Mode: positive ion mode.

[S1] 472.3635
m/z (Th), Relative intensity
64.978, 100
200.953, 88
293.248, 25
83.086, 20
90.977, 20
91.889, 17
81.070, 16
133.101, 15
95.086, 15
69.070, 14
Tentative composition C26H50NO6+. The call may need more than this one scan. Some main peaks are unassigned, so the spectrum may be mixed. tR 331 s.

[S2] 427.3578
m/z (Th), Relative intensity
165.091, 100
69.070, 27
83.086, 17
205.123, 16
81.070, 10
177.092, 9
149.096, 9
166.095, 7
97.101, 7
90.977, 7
Ion C29H47O2+, likely [M+H]+ of C29H46O2; structure open. tR 336 s.
Candidates for C29H46O2 [M+H]+, with the chance of each: 49% CC(C)=CCCC(C)=CCCC(C)CCCC1(C)CCc2c(C)c(O)c(C)c(C)c2O1 | 51% none of these
Fragment ions: 205.123: C13H17O2+ | 177.092: C11H13O2+ | 165.091: C10H13O2+ | 149.096: C10H13O+ | 97.101: C7H13+ | 83.086: C6H11+ | 81.070: C6H9+ | 69.070: C5H9+

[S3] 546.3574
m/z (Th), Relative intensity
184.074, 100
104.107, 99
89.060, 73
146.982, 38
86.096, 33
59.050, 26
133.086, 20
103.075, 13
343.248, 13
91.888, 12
Ion C28H53NO7P+, likely [M+H]+ of C28H52NO7P; structure open. Class: Glycerophospholipids. This scan alone may not settle the call. tR 316 s.
Fragment ions: 184.074: C5H15NO4P+ | 104.107: C5H14NO+ | 103.075: C5H11O2+ | 86.096: C5H12N+ | 59.050: C3H7O+

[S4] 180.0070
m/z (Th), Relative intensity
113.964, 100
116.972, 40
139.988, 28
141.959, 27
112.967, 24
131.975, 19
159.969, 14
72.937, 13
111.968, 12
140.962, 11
Likely inorganic or metal-containing ion. tR 501 s.

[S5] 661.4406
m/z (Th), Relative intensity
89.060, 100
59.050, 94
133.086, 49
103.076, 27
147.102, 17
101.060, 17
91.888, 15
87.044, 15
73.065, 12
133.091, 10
Fragments with one fitting formula: 147.102 C7H15O3+, 133.086 C6H13O3+, 103.076 C5H11O2+, 101.060 C5H9O2+, 89.060 C4H9O2+, 87.044 C4H7O2+, 73.065 C4H9O+, 59.050 C3H7O+. Commonly read as 133.086 (polyethylene glycol unit), 89.060 (polyethylene glycol unit), though other structures fit. Formula: undetermined. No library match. tR 442 s.

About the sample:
Source: Homo sapiens
Acquired on: Q Exactive
Study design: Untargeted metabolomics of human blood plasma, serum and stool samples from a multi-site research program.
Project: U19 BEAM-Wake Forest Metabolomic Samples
